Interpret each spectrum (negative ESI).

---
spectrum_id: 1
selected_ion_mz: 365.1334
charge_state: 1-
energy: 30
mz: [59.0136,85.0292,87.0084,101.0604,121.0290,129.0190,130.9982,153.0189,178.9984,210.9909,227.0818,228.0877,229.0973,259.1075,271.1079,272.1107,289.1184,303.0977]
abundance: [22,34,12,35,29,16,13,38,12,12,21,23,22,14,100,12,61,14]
Best ion formula, uncertain: C17H21N2O7-. This ion alone may not settle the call. (p = 0.72). Retention 2.5 min.
Peak assignments: 303.0977: C15H15N2O5- loss of C2H6O2; 289.1184: C15H17N2O4- loss of C2H4O3; 271.1079: C15H15N2O3- loss of C2H6O4; 259.1075: C14H15N2O3-; 229.0973: C13H13N2O2-; 228.0877: C10H14NO5-; 227.0818: C13H11N2O2-; 153.0189: C7H5O4-; 130.9982: C4H3O5-; 129.0190: C5H5O4-; 121.0290: C7H5O2-; 101.0604: C5H9O2-; 87.0084: C3H3O3-; 85.0292: C4H5O2-; 59.0136: C2H3O2-

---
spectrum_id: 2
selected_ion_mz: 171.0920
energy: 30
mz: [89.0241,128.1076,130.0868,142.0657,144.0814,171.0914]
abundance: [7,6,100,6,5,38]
Low-mass fragments fit 142.0657 C10H8N-. Retention 2.6 min.

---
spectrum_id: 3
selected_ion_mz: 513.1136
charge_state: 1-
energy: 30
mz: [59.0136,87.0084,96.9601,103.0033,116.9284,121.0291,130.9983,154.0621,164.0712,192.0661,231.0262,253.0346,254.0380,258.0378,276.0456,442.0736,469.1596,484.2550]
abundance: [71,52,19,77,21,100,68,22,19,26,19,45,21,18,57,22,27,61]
Low-mass fragments fit 154.0621 C6H8N3O2-, 103.0033 C3H3O4-, 87.0084 C3H3O3-, 59.0136 C2H3O2-. Retention 2.6 min.

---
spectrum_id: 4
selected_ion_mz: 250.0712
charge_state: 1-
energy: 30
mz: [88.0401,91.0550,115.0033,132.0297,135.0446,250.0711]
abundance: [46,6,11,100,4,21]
[M-H]- of C12H13NO5, probably Phenylacetylaspartic acid, O=C(O)CC(NC(=O)Cc1ccccc1)C(=O)O. Likely class: Carboxylic acids and derivatives. (p = 0.85). Retention 2.6 min.
Peak assignments: 250.0711: C12H12NO5- (precursor); 135.0446: C8H7O2-; 132.0297: C4H6NO4- (*NC(CC(=O)O)C(=O)O); 115.0033: C4H3O4- (*C(CC(=O)O)C(=O)O); 91.0550: C7H7- (*Cc1ccccc1); 88.0401: C3H6NO2-
Candidates for C12H13NO5 [M-H]-, with the chance of each: Phenylacetylaspartic acid, O=C(O)CC(NC(=O)Cc1ccccc1)C(=O)O (85%); none of these (15%)

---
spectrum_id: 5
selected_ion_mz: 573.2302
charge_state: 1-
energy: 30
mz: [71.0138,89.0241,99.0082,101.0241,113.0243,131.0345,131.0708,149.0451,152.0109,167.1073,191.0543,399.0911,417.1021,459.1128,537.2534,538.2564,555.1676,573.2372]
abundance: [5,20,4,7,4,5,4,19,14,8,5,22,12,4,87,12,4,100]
Losses from the precursor: HCl to 537.2534. Low-mass fragments fit 167.1073 C10H15O2-, 149.0451 C5H9O5-, 131.0345 C5H7O4-, 101.0241 C4H5O3-, 89.0241 C3H5O3-, 71.0138 C3H3O2-. Commonly read as 89.0241 (lactate), though other structures fit. Retention 2.6 min.

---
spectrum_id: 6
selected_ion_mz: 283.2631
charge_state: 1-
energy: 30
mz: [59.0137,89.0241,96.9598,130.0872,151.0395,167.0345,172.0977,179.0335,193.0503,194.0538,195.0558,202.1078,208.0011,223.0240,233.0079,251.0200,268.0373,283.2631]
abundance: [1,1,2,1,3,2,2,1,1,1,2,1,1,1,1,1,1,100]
Ion C18H35O2-, likely [M-H]- of C18H36O2; structure open. Retention 2.6 min.

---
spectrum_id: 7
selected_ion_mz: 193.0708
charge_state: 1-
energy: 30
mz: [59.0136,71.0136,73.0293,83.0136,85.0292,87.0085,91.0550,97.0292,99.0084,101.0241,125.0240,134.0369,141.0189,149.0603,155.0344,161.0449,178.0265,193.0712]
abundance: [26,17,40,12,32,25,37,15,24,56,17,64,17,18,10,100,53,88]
[M-H]- of C7H14O6; probably Quebrachitol, COC1C(O)C(O)C(O)C(O)C1O or a near isomer. Likely class: Organooxygen compounds. (p = 0.76). Retention 2.6 min.
Peak assignments: 193.0712: C7H13O6- (precursor); 161.0449: C6H9O5- loss of CH4O; 141.0189: C6H5O4- loss of CH8O2; 125.0240: C6H5O3- loss of CH8O3; 101.0241: C4H5O3- loss of C3H8O3; 99.0084: C4H3O3- loss of C3H10O3; 97.0292: C5H5O2- loss of C2H8O4; 87.0085: C3H3O3-; 85.0292: C4H5O2-; 83.0136: C4H3O2-; 73.0293: C3H5O2-; 71.0136: C3H3O2-; 59.0136: C2H3O2-
Candidates for C7H14O6 [M-H]-, with the chance of each: Quebrachitol, COC1C(O)C(O)C(O)C(O)C1O (76%); none of these (24%)

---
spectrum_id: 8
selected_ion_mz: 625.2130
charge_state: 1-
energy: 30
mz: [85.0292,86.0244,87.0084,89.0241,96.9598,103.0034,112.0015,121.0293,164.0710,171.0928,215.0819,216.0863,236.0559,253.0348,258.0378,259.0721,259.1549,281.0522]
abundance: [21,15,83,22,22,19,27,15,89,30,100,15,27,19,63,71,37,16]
Low-mass fragments fit 103.0034 C3H3O4-, 89.0241 C3H5O3-, 87.0084 C3H3O3-, 86.0244 C3H4NO2-, 85.0292 C4H5O2-. Commonly read as 89.0241 (lactate), though other structures fit. Retention 2.6 min.

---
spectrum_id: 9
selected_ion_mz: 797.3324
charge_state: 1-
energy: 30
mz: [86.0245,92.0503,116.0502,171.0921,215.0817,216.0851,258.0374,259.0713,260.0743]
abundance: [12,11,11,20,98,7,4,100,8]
Low-mass fragments fit 171.0921 C11H11N2-, 116.0502 C8H6N-, 92.0503 C6H6N-, 86.0245 C3H4NO2-. Retention 2.6 min.

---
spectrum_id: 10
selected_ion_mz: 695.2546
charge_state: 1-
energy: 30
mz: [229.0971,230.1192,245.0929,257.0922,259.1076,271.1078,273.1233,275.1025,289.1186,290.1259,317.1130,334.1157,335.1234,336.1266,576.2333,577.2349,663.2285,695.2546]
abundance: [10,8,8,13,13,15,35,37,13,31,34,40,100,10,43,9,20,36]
Tentative formulas, best first: C34H39N4O12- 0.18. Losses from the precursor: CH4O to 663.2285. Retention 2.6 min.

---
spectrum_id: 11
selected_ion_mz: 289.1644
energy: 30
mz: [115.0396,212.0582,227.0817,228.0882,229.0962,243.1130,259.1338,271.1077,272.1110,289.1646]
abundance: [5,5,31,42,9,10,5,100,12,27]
The ion is C14H25O6-. This scan alone may not settle the call. Some main peaks are unassigned, so the spectrum may be mixed. The spectrum may be mixed. Retention 2.6 min.

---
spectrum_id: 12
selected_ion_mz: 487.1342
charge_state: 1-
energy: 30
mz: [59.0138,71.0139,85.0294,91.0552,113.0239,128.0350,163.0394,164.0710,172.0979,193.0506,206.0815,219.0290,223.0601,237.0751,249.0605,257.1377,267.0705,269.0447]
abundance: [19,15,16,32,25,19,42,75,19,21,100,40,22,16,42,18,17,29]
Low-mass fragments fit 128.0350 C5H6NO3-, 113.0239 C5H5O3-, 91.0552 C7H7-, 85.0294 C4H5O2-, 71.0139 C3H3O2-, 59.0138 C2H3O2-. Commonly read as 113.0239 (hexuronic acid or hexose fragment), though other structures fit. Retention 2.6 min.

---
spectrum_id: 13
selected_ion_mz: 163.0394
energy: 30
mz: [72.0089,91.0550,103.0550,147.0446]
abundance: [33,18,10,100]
The ion is C9H7O3-. Retention 2.6 min.

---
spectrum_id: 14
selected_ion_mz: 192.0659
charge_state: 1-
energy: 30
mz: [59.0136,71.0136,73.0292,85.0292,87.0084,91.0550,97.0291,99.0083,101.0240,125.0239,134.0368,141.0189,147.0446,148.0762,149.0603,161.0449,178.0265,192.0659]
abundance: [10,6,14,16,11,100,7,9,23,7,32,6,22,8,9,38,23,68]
Losses from the precursor: CH3NO to 147.0446. Low-mass fragments fit 125.0239 C6H5O3-, 99.0083 C4H3O3-, 97.0291 C5H5O2-, 91.0550 C7H7-, 87.0084 C3H3O3-, 85.0292 C4H5O2-, 73.0292 C3H5O2-, 71.0136 C3H3O2-, 59.0136 C2H3O2-. Retention 2.7 min.

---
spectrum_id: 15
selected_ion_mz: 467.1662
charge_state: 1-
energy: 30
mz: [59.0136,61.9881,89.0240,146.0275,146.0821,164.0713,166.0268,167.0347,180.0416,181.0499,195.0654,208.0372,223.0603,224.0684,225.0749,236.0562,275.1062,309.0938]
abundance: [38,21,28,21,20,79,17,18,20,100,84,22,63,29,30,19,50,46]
Tentative formulas, best first: C22H31N2O5S2- 0.14. Low-mass fragments fit 146.0821 C6H12NO3-, 89.0240 C3H5O3-, 59.0136 C2H3O2-. Commonly read as 89.0240 (lactate), though other structures fit. Retention 2.7 min.

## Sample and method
Sample origin: Medicago sativa (alfalfa silage)
MS platform: Thermo Orbitrap Exploris 120
Preparation in this study: Freeze-dried silage extracted with methanol:acetonitrile:water (2:2:1) with internal standards, sonicated. Kinetex C18 UPLC, Orbitrap Exploris 120, positive and negative ESI, data-dependent MS/MS.
Treatment: no inoculation (water spray control)
Method: negative mode
Material: alfalfa silage
Sample: factor: No inoculation; chromatography: Reversed phase; Phenomenex Kinetex HILIC (50 x 2.1 mm, 2.6 μm)
Data set: Silage-derived flavonoids reprogram rumen microbiota to improve milk fat synthesis via rumen-mammary gland axis
